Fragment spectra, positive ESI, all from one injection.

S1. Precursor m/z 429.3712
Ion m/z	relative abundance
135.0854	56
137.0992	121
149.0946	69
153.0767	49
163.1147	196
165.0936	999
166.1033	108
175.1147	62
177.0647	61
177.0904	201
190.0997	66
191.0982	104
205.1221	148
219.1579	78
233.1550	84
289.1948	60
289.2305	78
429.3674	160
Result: Ion formula C29H49O2+; adduct and structure open. Much of the strong signal is not assigned to this ion. Observed at 8.8 min.

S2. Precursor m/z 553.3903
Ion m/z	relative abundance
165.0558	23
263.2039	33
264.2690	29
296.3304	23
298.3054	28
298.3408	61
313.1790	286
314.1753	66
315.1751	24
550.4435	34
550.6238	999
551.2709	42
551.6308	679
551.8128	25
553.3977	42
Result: Tentative composition C30H58NaO5S+. This scan alone may not settle the call. Much of the strong signal is not assigned to this ion. Observed at 9.0 min.

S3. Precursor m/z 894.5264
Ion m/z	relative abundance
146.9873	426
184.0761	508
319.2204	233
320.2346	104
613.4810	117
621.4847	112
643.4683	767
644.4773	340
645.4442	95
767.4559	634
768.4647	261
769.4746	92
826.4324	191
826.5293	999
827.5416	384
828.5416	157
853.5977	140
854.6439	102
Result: Tentative composition C49H78NNaO10P+. Another ion of the same compound would help confirm this. Confidence 0.55. Observed at 9.0 min.

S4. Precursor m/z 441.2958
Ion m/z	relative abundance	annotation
95.0448	6
171.0111	25
189.0122	24
315.1534	197	C17H24NaO4+
316.1093	6
316.1641	28
317.1730	6
356.1682	6
441.2954	999	C26H42NaO4+ (precursor)
Result: Tentatively Diisononyl phthalate, CC(C)CCCCCCOC(=O)c1ccccc1C(=O)OCCCCCCC(C)C or a related isomer (C26H42O4, [M+Na]+). Likely class: Benzene and substituted derivatives. Confidence 0.52. Observed at 8.4 min.
Ranked candidates for C26H42O4 [M+Na]+: Diisononyl phthalate, CC(C)CCCCCCOC(=O)c1ccccc1C(=O)OCCCCCCC(C)C 52%; Bis(3,5,5-trimethylhexyl) phthalate, CC(CCOC(=O)c1ccccc1C(=O)OCCC(C)CC(C)(C)C)CC(C)(C)C 10%; Di(2,6-dimethyl-4-heptyl) phthalate, CC(C)CC(CC(C)C)OC(=O)c1ccccc1C(=O)OC(CC(C)C)CC(C)C 6%; bis(2,4-dimethylheptyl) benzene-1,2-dicarboxylate, CCCC(C)CC(C)COC(=O)c1ccccc1C(=O)OCC(C)CC(C)CCC 6%; Dinonyl phthalate, CCCCCCCCCOC(=O)c1ccccc1C(=O)OCCCCCCCCC 5%; not listed 21%

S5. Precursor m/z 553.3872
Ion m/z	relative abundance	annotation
263.1961	61	C15H28NaO2+
312.1736	27
313.1801	999
314.1858	169
315.1804	47
550.6266	20
553.3891	229	C30H58NaO5S+ (precursor)
Result: C30H58NaO5S+; most likely C30H58O5S as [M+Na]+. No structure assigned. Confidence 0.71. Observed at 8.8 min.
Ranked candidates for C30H58O5S [M+Na]+: Didodecyl 3,3'-sulphinylbispropionate, CCCCCCCCCCCCOC(=O)CC[S+]([O-])CCC(=O)OCCCCCCCCCCCC 37%; not listed 63%

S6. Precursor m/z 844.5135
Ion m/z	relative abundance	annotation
146.9846	539
184.0768	999
185.0743	67
571.4727	138
572.4707	65
593.4525	372
594.3854	72
594.4564	128
595.4543	69
659.5390	57
717.3627	65
717.4449	299
718.4506	170
776.5251	537
777.5115	263
778.5244	84
783.5136	68
785.4553	69	C41H72KNaO8P+
Result: Tentative composition C44H81KNNaO8P+. Another ion of the same compound would help confirm this. Confidence 0.54. Observed at 8.8 min.

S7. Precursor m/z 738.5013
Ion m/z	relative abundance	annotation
137.1400	26
146.9858	275
164.9967	41
184.0768	999
185.0457	25
185.0811	50
211.2125	29
484.2786	22
533.4548	68	C34H61O4+
534.4508	28
555.4308	136
556.4205	38
556.4721	34
597.4834	55
598.5017	41
679.4308	84	C38H64O8P+
680.4255	22
736.5770	52
Result: Tentative composition C41H73NO8P+. Confidence 0.59. Observed at 8.9 min.

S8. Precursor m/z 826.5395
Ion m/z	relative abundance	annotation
146.9852	170	C4H4O4P+
184.0757	999
185.0782	60
643.4698	177
644.4763	94
645.5019	55
767.4575	74	C43H69NaO8P+
768.4663	31
769.5091	47
826.5416	82	C46H78NNaO8P+ (precursor)
Result: Ion formula C46H78NNaO8P+; adduct and structure open. Likely class: Glycerophospholipids. This scan alone may not settle the call. Confidence 0.95. Observed at 8.8 min.

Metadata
Source given for the study: animalia
Acquired on: maXis
Preparation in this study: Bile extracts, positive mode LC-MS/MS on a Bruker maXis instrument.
Method: positive mode LC-MS/MS, maXis
Material: bile
Study: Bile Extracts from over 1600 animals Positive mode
